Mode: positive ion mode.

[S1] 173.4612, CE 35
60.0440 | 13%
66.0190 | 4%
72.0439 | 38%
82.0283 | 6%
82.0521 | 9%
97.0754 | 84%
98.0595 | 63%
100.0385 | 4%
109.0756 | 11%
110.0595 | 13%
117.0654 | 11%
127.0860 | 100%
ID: Not annotated. The spectrum may be mixed. RT = 9.7 min

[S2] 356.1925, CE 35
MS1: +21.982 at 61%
70.0647 | 99% [C4H8N+]
86.0595 | 50% [C4H8NO+]
90.9762 | 86%
130.1656 | 48%
171.0758 | 95% [C7H11N2O3+]
186.1227 | 100% [C8H16N3O2+]
344.1996 | 47%
ID: Ion formula probably C15H26N5O5+. A better scan would help confirm this. RT = 9.7 min

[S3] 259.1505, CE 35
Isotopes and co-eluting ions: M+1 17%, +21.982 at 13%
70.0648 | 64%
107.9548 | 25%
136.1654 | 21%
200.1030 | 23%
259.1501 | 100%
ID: Ion formula probably C9H19N6O3+. A better scan would help confirm this. RT = 9.7 min

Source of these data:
Organism: Homo sapiens
MS platform: Obitrap ID-X Tribrid
Time: 219 days post-mortem
Material: tibial bone
Decomposition stage: Skeletonised
Clinical group: deceased body donor
Method: HILIC, positive ESI, metabolomics
Project: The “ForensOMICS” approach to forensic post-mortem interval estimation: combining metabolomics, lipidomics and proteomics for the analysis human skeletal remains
